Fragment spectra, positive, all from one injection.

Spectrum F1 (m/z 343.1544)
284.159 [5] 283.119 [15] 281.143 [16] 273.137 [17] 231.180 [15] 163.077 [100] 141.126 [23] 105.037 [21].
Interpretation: Ion formula probably C20H23O5+. A better scan would help confirm this. Some main peaks are unassigned, so the spectrum may be mixed. RT = 5.1 min

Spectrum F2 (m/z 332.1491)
311.182 [13] 291.229 [5] 272.261 [19] 271.092 [13] 149.060 [100][C9H9O2+] 105.031 [15].
Interpretation: Ion formula probably C18H22NO5+. RT = 2.7 min

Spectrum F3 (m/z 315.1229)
313.232 [12] 313.011 [11] 268.128 [3] 237.171 [9] 225.037 [10] 196.044 [15] 150.062 [11] 149.058 [100][C9H9O2+ (piece *CCOC(=O)c1ccccc1)] 105.032 [14][C7H5O+ benzoyl] 101.056 [11] 100.946 [9].
Interpretation: Likely Diethylene glycol dibenzoate, O=C(OCCOCCOC(=O)c1ccccc1)c1ccccc1 (C18H18O5, [M+H]+). A better scan would help confirm this. RT = 5.5 min.
Chance of each structure for C18H18O5 [M+H]+: Diethylene glycol dibenzoate, O=C(OCCOCCOC(=O)c1ccccc1)c1ccccc1, p=87%; not listed, p=13%

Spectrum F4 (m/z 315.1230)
313.209 [18] 299.211 [10] 285.053 [11] 277.053 [11] 275.190 [13] 261.137 [13] 206.163 [12] 170.128 [15] 149.060 [100][C9H9O2+ (piece *CCOC(=O)c1ccccc1)] 105.034 [30][C7H5O+ benzoyl].
Interpretation: Likely Diethylene glycol dibenzoate, O=C(OCCOCCOC(=O)c1ccccc1)c1ccccc1 (C18H18O5, [M+H]+). RT = 3.1 min.
Chance of each structure for C18H18O5 [M+H]+: Diethylene glycol dibenzoate, O=C(OCCOCCOC(=O)c1ccccc1)c1ccccc1, p=82%; not listed, p=18%

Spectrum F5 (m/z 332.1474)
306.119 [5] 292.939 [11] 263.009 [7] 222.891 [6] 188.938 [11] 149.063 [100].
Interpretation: Ion formula probably C18H22NO5+. A better scan would help confirm this. Some main peaks are unassigned, so the spectrum may be mixed. RT = 3.5 min

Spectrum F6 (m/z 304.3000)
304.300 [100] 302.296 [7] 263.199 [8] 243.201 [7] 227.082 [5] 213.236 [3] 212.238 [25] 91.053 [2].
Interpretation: The ion is C21H38N+. RT = 5.8 min

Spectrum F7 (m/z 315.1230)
313.213 [10] 299.263 [12] 296.187 [12] 237.220 [6] 187.222 [8] 164.936 [8] 149.058 [100][C9H9O2+ (piece *CCOC(=O)c1ccccc1)].
Interpretation: Likely Diethylene glycol dibenzoate, O=C(OCCOCCOC(=O)c1ccccc1)c1ccccc1 (C18H18O5, [M+H]+). A better scan would help confirm this. RT = 4.9 min.
Chance of each structure for C18H18O5 [M+H]+: Diethylene glycol dibenzoate, O=C(OCCOCCOC(=O)c1ccccc1)c1ccccc1, p=76%; not listed, p=24%

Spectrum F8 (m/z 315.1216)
313.196 [7] 278.259 [5] 277.251 [8] 277.185 [7] 277.134 [3] 273.009 [7] 270.031 [7] 249.162 [13] 184.995 [9] 150.061 [8] 149.059 [100][C9H9O2+].
Interpretation: Ion formula probably C18H19O5+. RT = 4.3 min.
Chance of each structure for C18H18O5 [M+H]+: Diethylene glycol dibenzoate, O=C(OCCOCCOC(=O)c1ccccc1)c1ccccc1, p=20%; not listed, p=80%

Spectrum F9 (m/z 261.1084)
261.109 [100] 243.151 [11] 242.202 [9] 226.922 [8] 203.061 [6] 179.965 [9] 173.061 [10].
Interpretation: Ion formula probably C13H18NaO4+. A better scan would help confirm this. RT = 4.0 min

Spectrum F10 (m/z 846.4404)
809.053 [9] 808.992 [11] 808.011 [36] 585.039 [8] 468.020 [6] 451.956 [7] 441.284 [7][C24H41O7+] 437.196 [100][C26H29O6+] 435.201 [14][C23H31O8+] 433.244 [13][C21H37O9+] 432.235 [40] 416.933 [8] 416.222 [21][C27H30NO3+] 415.213 [85][C24H31O6+] 377.111 [9] 342.789 [8] 320.926 [11] 299.929 [6] 281.941 [9] 195.146 [16] 147.064 [8][C6H11O4+] 119.085 [17][C9H11+].
Interpretation: Ion C48H64NO12+, likely [2M+NH4]+ of C24H30O6; structure open. Another ion of the same compound would help confirm this. RT = 5.2 min

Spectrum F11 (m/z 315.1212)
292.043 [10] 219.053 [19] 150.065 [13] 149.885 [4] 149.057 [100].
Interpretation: The ion is C18H19O5+. A better scan would help confirm this. Some main peaks are unassigned, so the spectrum may be mixed. RT = 3.8 min

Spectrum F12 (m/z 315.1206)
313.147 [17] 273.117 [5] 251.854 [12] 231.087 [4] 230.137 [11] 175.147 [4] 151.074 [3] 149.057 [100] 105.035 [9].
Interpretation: The ion is C18H19O5+. A better scan would help confirm this. Some main peaks are unassigned, so the spectrum may be mixed. RT = 5.5 min

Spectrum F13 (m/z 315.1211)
313.197 [16] 295.241 [14] 273.106 [10] 251.231 [9] 152.068 [6] 149.058 [100][C9H9O2+] 93.069 [12][C7H9+].
Interpretation: Ion formula probably C18H19O5+. RT = 4.9 min.
Chance of each structure for C18H18O5 [M+H]+: Diethylene glycol dibenzoate, O=C(OCCOCCOC(=O)c1ccccc1)c1ccccc1, p=20%; not listed, p=80%

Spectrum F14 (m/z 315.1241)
297.134 [6] 296.230 [12] 291.025 [5] 281.239 [7] 271.170 [14] 269.104 [11] 239.110 [9] 203.063 [7] 150.068 [13] 149.060 [100][C9H9O2+ (piece *CCOC(=O)c1ccccc1)].
Interpretation: Likely Diethylene glycol dibenzoate, O=C(OCCOCCOC(=O)c1ccccc1)c1ccccc1 (C18H18O5, [M+H]+). A better scan would help confirm this. RT = 4.3 min.
Chance of each structure for C18H18O5 [M+H]+: Diethylene glycol dibenzoate, O=C(OCCOCCOC(=O)c1ccccc1)c1ccccc1, p=76%; not listed, p=24%

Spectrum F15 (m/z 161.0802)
147.968 [7] 129.055 [100][C6H9O3+ (CH4O lost)] 125.089 [7] 105.031 [4] 101.057 [11].
Interpretation: Ion C7H13O4+, likely [M+H]+ of C7H12O4; structure open. A better scan would help confirm this. RT = 2.7 min.
Chance of each structure for C7H12O4 [M+H]+: Dimethyl glutarate, COC(=O)CCCC(=O)OC, p=11%; dimethyl 2-methylbutanedioate, COC(=O)CC(C)C(=O)OC, p=9%; Methyl hexanedioate, COC(=O)CCCCC(=O)O, p=3%; not listed, p=77%

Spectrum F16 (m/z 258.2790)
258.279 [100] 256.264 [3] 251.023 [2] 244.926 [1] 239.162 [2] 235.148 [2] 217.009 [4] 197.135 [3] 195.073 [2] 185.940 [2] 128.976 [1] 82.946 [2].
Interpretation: Ion formula probably C16H36NO+. A better scan would help confirm this. RT = 5.7 min

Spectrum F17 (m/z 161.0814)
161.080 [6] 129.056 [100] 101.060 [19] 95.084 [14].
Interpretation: Ion C7H13O4+, likely [M+H]+ of C7H12O4; structure open. RT = 2.7 min

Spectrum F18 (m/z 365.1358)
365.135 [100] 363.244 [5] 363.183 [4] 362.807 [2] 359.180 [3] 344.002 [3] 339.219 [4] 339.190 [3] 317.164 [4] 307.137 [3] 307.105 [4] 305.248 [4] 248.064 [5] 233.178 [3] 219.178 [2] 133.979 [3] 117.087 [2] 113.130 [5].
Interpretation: Ion formula probably C20H22NaO5+. Another ion of the same compound would help confirm this. RT = 3.7 min

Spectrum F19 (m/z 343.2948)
343.293 [24][C19H39N2O3+ (precursor)] 241.232 [12] 240.231 [100][C15H30NO+] 240.123 [2] 164.080 [3] 163.074 [3].
Interpretation: The ion is C19H39N2O3+. A better scan would help confirm this. RT = 4.6 min

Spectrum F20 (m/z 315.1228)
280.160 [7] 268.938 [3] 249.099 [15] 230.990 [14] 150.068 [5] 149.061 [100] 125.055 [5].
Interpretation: Ion formula probably C18H19O5+. A better scan would help confirm this. RT = 3.2 min

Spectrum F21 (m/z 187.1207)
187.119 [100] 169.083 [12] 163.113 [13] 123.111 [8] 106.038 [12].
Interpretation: The ion is C10H16N2Na+. Another ion of the same compound would help confirm this. RT = 4.3 min

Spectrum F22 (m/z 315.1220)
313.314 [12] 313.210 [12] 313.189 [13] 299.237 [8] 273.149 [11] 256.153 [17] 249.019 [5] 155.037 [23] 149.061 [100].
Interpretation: Ion formula probably C18H19O5+. A better scan would help confirm this. Some main peaks are unassigned, so the spectrum may be mixed. RT = 3.7 min

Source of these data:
Mass spectrometer: maXis
Run type: blank
Title: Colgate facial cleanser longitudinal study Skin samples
Keywords: Facial cleanser, skin, temporal
